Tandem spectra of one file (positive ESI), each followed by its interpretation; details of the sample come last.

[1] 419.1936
294.1096|100% C16H17NNaO3+,
419.1926|78% C23H28N2NaO4+ (precursor),
313.1522|65% C16H22N2NaO3+,
148.0733|18% C7H11NNaO+,
223.1322|11%,
295.1127|8%,
121.0645|7% C8H9O+,
269.1618|7%,
107.0856|6% C8H11+,
401.2286|6%,
383.2577|6%,
188.0683|6% C9H11NNaO2+,
159.1168|5% C12H15+,
133.1010|5% C10H13+,
95.0858|5% C7H11+,
149.1326|5% C11H17+,
81.0702|5% C6H9+,
121.1012|4% C9H13+
Call: Ion C23H28N2NaO4+, likely [M+Na]+ of C23H28N2O4; structure open. This scan alone may not settle the call. tR 4.4 min.

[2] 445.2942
427.2810|100%,
95.0861|72% C7H11+,
75.0268|64%,
381.2781|62% C26H37O2+,
81.0706|53% C6H9+,
107.0859|53% C8H11+,
147.1165|50% C11H15+,
119.0857|47% C9H11+,
109.1013|46% C8H13+,
159.1169|45% C12H15+,
145.1008|44% C11H13+,
121.1013|37% C9H13+,
133.1019|37% C10H13+,
428.2955|36%,
83.0859|35% C6H11+,
185.1323|35% C14H17+,
239.1799|34% C18H23+,
173.1330|34% C13H17+
Call: The ion is C27H41O5+. tR 4.5 min.

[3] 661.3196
357.1414|100%,
202.0843|46% C10H13NNaO2+,
315.1671|45% C13H23N4O5+,
140.0681|18% C5H11NNaO2+,
369.1458|9%,
292.3653|8%,
107.0671|8%,
222.1269|7%,
215.2302|7%,
83.9909|7%,
104.9977|7%,
167.9883|7%,
230.9278|6%,
79.8861|6%
Call: Best ion formula, uncertain: C34H46N4NaO8+. tR 4.4 min.

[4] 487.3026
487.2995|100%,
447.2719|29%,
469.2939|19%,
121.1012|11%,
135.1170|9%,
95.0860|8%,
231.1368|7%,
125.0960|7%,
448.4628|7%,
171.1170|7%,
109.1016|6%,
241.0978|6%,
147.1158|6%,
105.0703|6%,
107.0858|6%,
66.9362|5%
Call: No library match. Candidate ion formulas, none certain: C27H44NaO6+ (score 0.47, explains 78%). Neutral losses: H2O to 469.2939. Small ions: 171.1170 C13H15+, 135.1170 C10H15+, 125.0960 C8H13O+, 121.1012 C9H13+, 109.1016 C8H13+, 107.0858 C8H11+, 105.0703 C8H9+, 95.0860 C7H11+. tR 4.3 min.

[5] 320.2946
320.2940|100% C21H38NO+ (precursor),
91.0547|43% C7H7+,
273.2211|18%,
228.2323|16% C14H30NO+,
58.0659|15% C3H8N+,
95.0861|14% C7H11+,
256.2147|13%,
255.2113|13%,
145.1008|12% C11H13+,
119.0858|12% C9H11+,
109.1016|11% C8H13+,
81.0705|10% C6H9+,
135.1168|10% C10H15+,
274.2227|10%,
133.1018|10% C10H13+,
194.1174|8%,
107.0860|8% C8H11+,
275.1993|8%
Call: Best ion formula, uncertain: C21H38NO+. tR 4.5 min.
Chance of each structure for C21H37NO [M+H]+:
  Funtumidine, CC(O)C1CCC2C3CCC4CC(N)CCC4(C)C3CCC12C 32%
  CC(N)C1CCC2C3CCC4CC(O)CCC4(C)C3CCC12C 12%
  CCN1CCCC2(C)C3CCC4(C)C(CCC4(C)O)C3CCC12 9%
  something else 47%

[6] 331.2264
331.2266|100% C21H31O3+ (precursor),
285.1837|30%,
107.0861|18% C8H11+,
145.1012|18% C11H13+,
295.2054|17% C21H27O+,
81.0704|17% C6H9+,
147.1170|15% C11H15+,
95.0860|14% C7H11+,
313.2156|13% C21H29O2+,
159.1166|13% C12H15+,
239.1793|13% C18H23+,
203.1066|12% C13H15O2+,
93.0702|12% C7H9+,
267.1741|12% C19H23O+,
171.1167|11% C13H15+,
143.0858|11% C11H11+,
121.1010|10% C9H13+,
119.0858|9% C9H11+
Call: The ion is C21H31O3+. tR 4.5 min.

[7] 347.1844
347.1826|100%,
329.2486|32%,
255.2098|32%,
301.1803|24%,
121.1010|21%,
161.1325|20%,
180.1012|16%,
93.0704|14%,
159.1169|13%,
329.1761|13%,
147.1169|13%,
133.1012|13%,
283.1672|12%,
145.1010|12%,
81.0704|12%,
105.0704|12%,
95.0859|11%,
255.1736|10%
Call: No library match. Formula: undetermined. Neutral losses: CH2O2 to 301.1803. Small ions: 161.1325 C12H17+, 159.1169 C12H15+, 147.1169 C11H15+, 145.1010 C11H13+, 133.1012 C10H13+, 121.1010 C9H13+, 105.0704 C8H9+, 95.0859 C7H11+, 93.0704 C7H9+, 81.0704 C6H9+. tR 4.5 min.

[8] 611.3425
168.1018|100% C9H14NO2+,
293.1856|43% C16H25N2O3+,
150.0913|34% C9H12NO+,
275.1754|17% C16H23N2O2+,
108.0811|13% C7H10N+,
180.1015|11% C10H14NO2+,
169.1052|5%,
233.1645|5% C14H21N2O+,
126.0912|5% C7H12NO+
Call: Best ion formula, uncertain: C33H47N4O7+. Class: Tetrapyrroles and derivatives. tR 4.5 min.

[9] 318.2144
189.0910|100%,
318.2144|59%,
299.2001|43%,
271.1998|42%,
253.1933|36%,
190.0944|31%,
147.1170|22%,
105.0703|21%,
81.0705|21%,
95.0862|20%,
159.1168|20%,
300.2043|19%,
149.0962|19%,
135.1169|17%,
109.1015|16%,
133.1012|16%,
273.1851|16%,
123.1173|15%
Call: The ion is C20H29O3+. What was isolated is the M+1 isotope of that ion. tR 4.4 min.

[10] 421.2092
421.2091|100% C23H30N2NaO4+ (precursor),
403.2444|9%,
109.1016|8% C8H13+,
95.0856|8% C7H11+,
107.0858|6% C8H11+,
83.0861|5% C6H11+,
119.0855|5% C9H11+,
148.0726|5% C7H11NNaO+,
97.0650|5% C6H9O+,
118.9422|5%,
147.8278|4%,
118.0217|4%,
133.1010|4% C10H13+
Call: Ion C23H30N2NaO4+, likely [M+Na]+ of C23H30N2O4; structure open. This ion alone may not settle the call. tR 4.3 min.

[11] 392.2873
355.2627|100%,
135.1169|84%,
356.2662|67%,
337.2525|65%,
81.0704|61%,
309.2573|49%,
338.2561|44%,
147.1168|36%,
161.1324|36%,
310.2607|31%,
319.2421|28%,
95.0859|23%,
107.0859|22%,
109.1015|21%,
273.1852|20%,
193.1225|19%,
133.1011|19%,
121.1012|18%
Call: Likely 12-Ketolithocholic acid, CC(CCC(=O)O)C1CCC2C3CCC4CC(O)CCC4(C)C3CC(=O)C12C or a close isomer (C24H38O4, [M+H]+). Class: Steroids and steroid derivatives. What was isolated is the M+1 isotope of that ion. tR 4.4 min.

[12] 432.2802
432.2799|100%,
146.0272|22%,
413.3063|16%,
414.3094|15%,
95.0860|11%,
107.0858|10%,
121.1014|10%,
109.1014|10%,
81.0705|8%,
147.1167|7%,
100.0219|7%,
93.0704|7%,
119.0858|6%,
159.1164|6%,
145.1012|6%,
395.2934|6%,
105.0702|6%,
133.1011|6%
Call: Ion C24H40NaO5+, likely [M+Na]+ of C24H40O5; structure open. What was isolated is the M+1 isotope of that ion. tR 4.4 min.

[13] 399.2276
168.1019|100% C9H14NO2+,
293.1857|35% C16H25N2O3+,
107.0495|32% C7H7O+,
108.0811|15% C7H10N+,
150.0911|14% C9H12NO+,
274.1436|13% C16H20NO3+,
275.1746|11%,
381.3158|5%,
95.0860|5% C7H11+
Call: Ion C23H31N2O4+, likely [M+H]+ of C23H30N2O4; structure open. tR 4.3 min.

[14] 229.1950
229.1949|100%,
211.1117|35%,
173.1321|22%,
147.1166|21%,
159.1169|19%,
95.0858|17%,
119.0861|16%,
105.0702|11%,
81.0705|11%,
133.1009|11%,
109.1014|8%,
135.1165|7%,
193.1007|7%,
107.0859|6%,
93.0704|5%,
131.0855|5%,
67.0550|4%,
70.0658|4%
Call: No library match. Formula: undetermined. Neutral losses: C4H8 to 173.1321. Small ions: 159.1169 C12H15+, 147.1166 C11H15+, 135.1165 C10H15+, 133.1009 C10H13+, 131.0855 C10H11+, 119.0861 C9H11+, 109.1014 C8H13+, 107.0859 C8H11+, 105.0702 C8H9+, 95.0858 C7H11+, 93.0704 C7H9+, 81.0705 C6H9+. tR 4.5 min.

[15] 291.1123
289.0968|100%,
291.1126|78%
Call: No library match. Candidate ion formulas, none certain: C18H15N2O2+ (score 0.81, explains 83%). The first would be C18H14N2O2 as [M+H]+. tR 4.4 min.

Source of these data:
Source: Rattus norvegicus
MS platform: Q Exactive
Run details: time: time point 2; extract: methanol-water methanol-water (1:1); method: C18 reverse phase, positive mode, Q Exactive; material: feces; treatment: control diet; strain: Sprague Dawley; latitude and longitude as deposited: 42.06 N, 87.67 W
Project: ONR Primary - Stool and Plasma
